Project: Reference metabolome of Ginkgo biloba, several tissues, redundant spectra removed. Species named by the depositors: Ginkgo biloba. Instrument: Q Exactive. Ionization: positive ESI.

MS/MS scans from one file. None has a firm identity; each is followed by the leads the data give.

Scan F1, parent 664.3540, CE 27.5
81.0705 (100, C6H9+), 67.0550 (37, C5H7+), 69.0705 (32, C5H9+), 269.1747 (28, C15H25O4+), 201.1127 (18, C10H17O4+), 85.0289 (18, C4H5O2+), 93.0704 (17, C7H9+), 79.0549 (15, C6H7+), 57.0343 (14, C3H5O+), 107.0859 (14, C8H11+), 135.0804 (13, C9H11O+), 95.0860 (13, C7H11+), 485.2714 (13), 91.0548 (12, C7H7+), 395.2419 (12), 467.2630 (11, C25H39O8+), 195.1379 (11, C12H19O2+), 81.0338 (10, C5H5O+), 273.1353 (9), 95.0495 (9, C6H7O+), 97.0654 (8, C6H9O+), 83.0860 (8, C6H11+)
Likely formula C31H50O14 ([M+NH4]+, ion C31H54NO14+).

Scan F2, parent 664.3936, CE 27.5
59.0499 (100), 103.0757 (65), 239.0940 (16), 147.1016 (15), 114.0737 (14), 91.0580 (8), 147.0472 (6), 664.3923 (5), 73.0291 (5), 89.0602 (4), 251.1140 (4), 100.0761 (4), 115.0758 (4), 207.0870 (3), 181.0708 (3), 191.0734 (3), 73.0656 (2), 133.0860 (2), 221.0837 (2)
Fragments with one fitting formula: 147.1016 C7H15O3+, 103.0757 C5H11O2+.

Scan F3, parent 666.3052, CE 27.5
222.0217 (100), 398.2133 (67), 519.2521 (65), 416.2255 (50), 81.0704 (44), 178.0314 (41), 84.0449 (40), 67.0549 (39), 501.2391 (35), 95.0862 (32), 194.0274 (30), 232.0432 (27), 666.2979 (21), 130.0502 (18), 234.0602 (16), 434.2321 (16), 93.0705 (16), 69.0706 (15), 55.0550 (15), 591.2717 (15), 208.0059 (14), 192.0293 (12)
Fragments with one fitting formula: 130.0502 C5H8NO3+, 93.0705 C7H9+, 84.0449 C4H6NO+, 81.0704 C6H9+. Often a marker: 84.0449 (glutamate or glutamine fragment); isomers are possible.

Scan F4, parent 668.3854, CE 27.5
235.2054 (100, C16H27O+), 81.0705 (83, C6H9+), 95.0860 (70, C7H11+), 67.0549 (65, C5H7+), 217.1951 (61, C16H25+), 85.0291 (34, C4H5O2+), 309.2435 (24, C19H33O3+), 109.1017 (24, C8H13+), 121.1014 (22, C9H13+), 61.0290 (22, C2H5O2+), 91.0394 (21, C3H7O3+), 133.1013 (20, C10H13+), 135.1167 (19, C10H15+), 163.0605 (19, C6H11O5+), 79.0549 (19, C6H7+), 123.1173 (18, C9H15+), 119.0858 (17, C9H11+), 93.0704 (17, C7H9+), 69.0706 (15, C5H9+), 327.2516 (15), 83.0861 (15, C6H11+), 91.0547 (14, C7H7+)
Tentative composition C31H58NO14+.

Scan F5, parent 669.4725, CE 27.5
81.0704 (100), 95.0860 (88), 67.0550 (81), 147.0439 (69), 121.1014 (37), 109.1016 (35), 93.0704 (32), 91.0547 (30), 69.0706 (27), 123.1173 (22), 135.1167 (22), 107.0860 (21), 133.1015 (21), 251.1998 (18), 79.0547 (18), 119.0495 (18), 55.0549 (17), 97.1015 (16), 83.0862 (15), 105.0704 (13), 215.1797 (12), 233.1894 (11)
Fragments with one fitting formula: 135.1167 C10H15+, 133.1015 C10H13+, 123.1173 C9H15+, 121.1014 C9H13+, 109.1016 C8H13+, 107.0860 C8H11+, 105.0704 C8H9+, 97.1015 C7H13+, 95.0860 C7H11+, 93.0704 C7H9+, 91.0547 C7H7+, 83.0862 C6H11+, 81.0704 C6H9+, 79.0547 C6H7+. Often a marker: 91.0547 (benzyl or tropylium); isomers are possible.

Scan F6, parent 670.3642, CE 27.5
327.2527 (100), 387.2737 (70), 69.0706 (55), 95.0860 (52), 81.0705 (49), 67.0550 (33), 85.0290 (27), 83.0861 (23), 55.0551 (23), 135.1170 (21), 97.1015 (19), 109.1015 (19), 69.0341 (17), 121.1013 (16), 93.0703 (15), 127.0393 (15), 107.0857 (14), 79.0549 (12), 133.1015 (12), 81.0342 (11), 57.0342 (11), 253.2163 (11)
Fragments with one fitting formula: 135.1170 C10H15+, 133.1015 C10H13+, 127.0393 C6H7O3+, 121.1013 C9H13+, 109.1015 C8H13+, 107.0857 C8H11+, 97.1015 C7H13+, 95.0860 C7H11+, 93.0703 C7H9+, 85.0290 C4H5O2+, 83.0861 C6H11+, 81.0705 C6H9+, 79.0549 C6H7+.

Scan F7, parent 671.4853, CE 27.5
671.4856 (100, C39H68NaO7+ precursor), 81.0708 (8, C6H9+), 95.0862 (7, C7H11+), 375.2499 (6, C21H36NaO4+), 319.2238 (5, C18H32NaO3+), 67.0549 (5, C5H7+), 314.9866 (4), 638.3807 (4), 107.0858 (4, C8H11+), 55.0549 (4, C4H7+), 613.8083 (3), 79.0552 (3, C6H7+), 216.9018 (3), 220.7646 (3), 276.2941 (3), 158.8377 (3), 79.0279 (2), 85.0049 (2)
Likely formula C39H68O7 ([M+Na]+, ion C39H68NaO7+).
Chance of each structure for C39H68O7 [M+Na]+: Uvaricin, CCCCCCCCCCC(OC(C)=O)C1CCC(C2CCC(C(O)CCCCCCCCCCCCC3=CC(C)OC3=O)O2)O1: 0.36; other: 0.64

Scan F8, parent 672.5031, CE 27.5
81.0705 (100, C6H9+), 95.0860 (94, C7H11+), 67.0549 (84, C5H7+), 327.2524 (68, C19H35O4+), 83.0861 (43, C6H11+), 69.0705 (41, C5H9+), 577.4460 (34, C35H61O6+), 109.1017 (34, C8H13+), 325.2388 (30, C19H33O4+), 121.1017 (29, C9H13+), 93.0706 (29, C7H9+), 89.0604 (27), 133.0864 (26), 55.0551 (23, C4H7+), 97.1018 (20, C7H13+), 107.0861 (19, C8H11+), 91.0550 (18, C7H7+), 79.0550 (17, C6H7+), 135.1177 (17, C10H15+), 133.1017 (14, C10H13+), 57.0345 (12, C3H5O+), 379.3305 (9)
Likely formula C37H66O9 ([M+NH4]+, ion C37H70NO9+).

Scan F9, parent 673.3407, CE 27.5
673.3405 (100, C31H54NaO14+ precursor), 511.2879 (26, C25H44NaO9+), 347.0958 (1, C12H20NaO10+), 350.4056 (1)
Tentative composition C31H54NaO14+.

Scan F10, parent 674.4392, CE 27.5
184.0734 (100, C5H15NO4P+), 86.0970 (39, C5H12N+), 125.0000 (21, C2H6O4P+), 60.0815 (10, C3H10N+), 71.0736 (5), 67.0549 (5, C5H7+), 95.0860 (5, C7H11+), 81.0705 (5, C6H9+), 674.4337 (3, C35H65NO9P+ precursor), 109.1013 (2), 420.6534 (2)
Tentative composition C35H65NO9P+.

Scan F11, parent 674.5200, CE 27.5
81.0705 (100, C6H9+), 95.0860 (77, C7H11+), 67.0550 (73, C5H7+), 329.2685 (72, C19H37O4+), 69.0706 (57, C5H9+), 93.0703 (49, C7H9+), 83.0861 (43, C6H11+), 579.4633 (40, C35H63O6+), 109.1014 (38, C8H13+), 121.1013 (36, C9H13+), 55.0550 (36, C4H7+), 311.2575 (31, C19H35O3+), 135.1169 (29, C10H15+), 325.2375 (29, C19H33O4+), 97.1017 (28, C7H13+), 107.0858 (27, C8H11+), 79.0549 (25, C6H7+), 91.0547 (22, C7H7+), 57.0707 (22, C4H9+), 561.4514 (18, C35H61O5+), 133.1014 (17, C10H13+), 149.1328 (16, C11H17+)
Tentative composition C37H72NO9+.

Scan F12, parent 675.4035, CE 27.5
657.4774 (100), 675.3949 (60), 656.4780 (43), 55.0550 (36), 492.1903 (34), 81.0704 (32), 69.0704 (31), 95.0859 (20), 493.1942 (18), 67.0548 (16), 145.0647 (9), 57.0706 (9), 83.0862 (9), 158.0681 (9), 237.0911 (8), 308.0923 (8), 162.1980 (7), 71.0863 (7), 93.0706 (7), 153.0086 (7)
Fragments with one fitting formula: 95.0859 C7H11+, 81.0704 C6H9+, 69.0704 C5H9+, 67.0548 C5H7+.

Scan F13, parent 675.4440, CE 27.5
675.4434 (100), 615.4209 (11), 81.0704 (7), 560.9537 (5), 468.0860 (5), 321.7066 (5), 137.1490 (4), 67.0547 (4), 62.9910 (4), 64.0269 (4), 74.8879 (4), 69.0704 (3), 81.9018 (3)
Tentative composition C37H64NaO9+.

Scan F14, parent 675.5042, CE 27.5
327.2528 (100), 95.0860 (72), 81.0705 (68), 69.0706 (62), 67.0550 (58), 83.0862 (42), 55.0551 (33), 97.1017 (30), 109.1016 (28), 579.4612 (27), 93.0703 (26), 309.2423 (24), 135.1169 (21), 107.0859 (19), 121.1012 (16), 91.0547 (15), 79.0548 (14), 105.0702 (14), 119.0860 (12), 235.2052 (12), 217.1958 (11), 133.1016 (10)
Formula candidates: C37H71O10+ (81% of fragment height). The first would be C37H70O10 as [M+H]+. If C37H71O10+: fragment formulas: 579.4612 C35H63O6+, 327.2528 C19H35O4+, 309.2423 C19H33O3+, 235.2052 C16H27O+, 217.1958 C16H25+, 135.1169 C10H15+, 133.1016 C10H13+, 121.1012 C9H13+, 119.0860 C9H11+, 109.1016 C8H13+, 107.0859 C8H11+, 105.0702 C8H9+, 97.1017 C7H13+, 95.0860 C7H11+, 93.0703 C7H9+, 91.0547 C7H7+, 83.0862 C6H11+, 81.0705 C6H9+, 79.0548 C6H7+, 69.0706 C5H9+, 67.0550 C5H7+, 55.0551 C4H7+.

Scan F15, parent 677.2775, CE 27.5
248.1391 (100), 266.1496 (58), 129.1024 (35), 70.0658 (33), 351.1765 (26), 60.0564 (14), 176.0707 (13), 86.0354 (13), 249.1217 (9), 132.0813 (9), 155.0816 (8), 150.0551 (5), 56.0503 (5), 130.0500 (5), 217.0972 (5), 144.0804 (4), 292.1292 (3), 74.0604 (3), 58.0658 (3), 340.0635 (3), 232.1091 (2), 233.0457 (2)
Fragments with one fitting formula: 155.0816 C7H11N2O2+, 132.0813 C9H10N+, 129.1024 C6H13N2O+.

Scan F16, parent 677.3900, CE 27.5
93.0704 (100, C7H9+), 81.0705 (98, C6H9+), 67.0548 (90, C5H7+), 131.0857 (75, C10H11+), 105.0704 (70, C8H9+), 91.0549 (64, C7H7+), 501.3572 (63, C31H49O5+), 107.0860 (63, C8H11+), 95.0860 (54, C7H11+), 119.0862 (39, C9H11+), 117.0701 (38, C9H9+), 133.1016 (38, C10H13+), 79.0547 (36, C6H7+), 121.1016 (35, C9H13+), 677.3880 (34, C37H57O11+ precursor), 145.1016 (33, C11H13+), 173.1330 (29, C13H17+), 55.0550 (29, C4H7+), 159.1169 (29, C12H15+), 659.3701 (29), 147.1170 (29, C11H15+), 143.0856 (27, C11H11+)
Tentative composition C37H57O11+.

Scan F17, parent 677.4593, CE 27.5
677.4595 (100, C37H66NaO9+ precursor), 81.0705 (10, C6H9+), 351.2150 (9, C18H32NaO5+), 95.0854 (7, C7H11+), 67.0548 (5, C5H7+), 406.9140 (5), 388.6691 (5), 410.8802 (5), 121.1645 (4), 168.1535 (4), 53.0012 (4), 98.8750 (3)
Tentative composition C37H66NaO9+.

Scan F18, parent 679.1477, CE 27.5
351.0683 (100, C14H16NaO9+), 189.0159 (19, C8H6NaO4+), 185.0425 (5, C6H10NaO5+), 230.0417 (4), 85.0290 (3), 261.2355 (3), 91.9402 (2), 268.0757 (2), 95.0690 (2)
Tentative composition C28H32NaO18+.

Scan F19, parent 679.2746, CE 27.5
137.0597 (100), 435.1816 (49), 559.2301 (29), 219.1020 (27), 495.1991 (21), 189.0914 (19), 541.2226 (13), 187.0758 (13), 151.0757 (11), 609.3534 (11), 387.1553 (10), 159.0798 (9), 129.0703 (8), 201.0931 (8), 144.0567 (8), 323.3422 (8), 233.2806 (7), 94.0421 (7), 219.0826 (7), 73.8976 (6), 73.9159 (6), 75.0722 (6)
Fragments with one fitting formula: 151.0757 C9H11O2+, 129.0703 C10H9+.

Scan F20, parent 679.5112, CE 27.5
100.1124 (100, C6H14N+), 679.5109 (65, C36H67N6O6+ precursor), 210.1487 (39, C12H20NO2+), 182.1538 (34, C11H20NO+), 209.1646 (30, C12H21N2O+), 83.0861 (21, C6H11+), 55.0550 (15, C4H7+), 128.0706 (10, C6H10NO2+), 111.0444 (10, C6H7O2+), 661.4999 (8, C36H65N6O5+), 100.0760 (8, C5H10NO+), 226.1909 (6, C12H24N3O+), 82.0656 (5, C5H8N+), 326.2805 (5, C18H36N3O2+), 139.0865 (5, C7H11N2O+), 112.0757 (4), 140.0707 (3), 228.1589 (3), 336.2278 (3), 127.0865 (3), 227.1752 (3), 110.0603 (3)
[M+H]+ of C36H66N6O6; a weak lead is O=C1CCCCC(=O)NCCCCCCNC(=O)CCCCC(=O)NCCCCCCNC(=O)CCCCC(=O)NCCCCCCN1 or something close to it. Likely class: Lactams.
Chance of each structure for C36H66N6O6 [M+H]+: O=C1CCCCC(=O)NCCCCCCNC(=O)CCCCC(=O)NCCCCCCNC(=O)CCCCC(=O)NCCCCCCN1: 0.35; other: 0.65

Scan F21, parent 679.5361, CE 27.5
86.0969 (100, C5H12N+), 72.0813 (20, C4H10N+), 231.1706 (16, C11H23N2O3+), 449.3730 (7, C27H49N2O3+), 421.3820 (5), 469.6770 (4), 110.0968 (4), 308.2932 (3), 155.1187 (3), 322.8087 (3), 71.0858 (2), 102.0427 (2), 127.1714 (2), 146.0761 (2), 62.9607 (2), 83.0859 (2)
Tentative composition C38H71N4O6+.

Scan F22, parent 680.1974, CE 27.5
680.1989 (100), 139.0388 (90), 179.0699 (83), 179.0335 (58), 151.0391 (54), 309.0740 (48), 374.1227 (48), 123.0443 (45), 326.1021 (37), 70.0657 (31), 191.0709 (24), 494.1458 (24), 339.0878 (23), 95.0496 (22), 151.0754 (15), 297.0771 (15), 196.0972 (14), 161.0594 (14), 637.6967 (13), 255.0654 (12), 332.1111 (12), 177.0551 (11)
Fragments with one fitting formula: 139.0388 C7H7O3+, 123.0443 C7H7O2+, 95.0496 C6H7O+, 70.0657 C4H8N+. Often a marker: 70.0657 (proline immonium); isomers are possible.
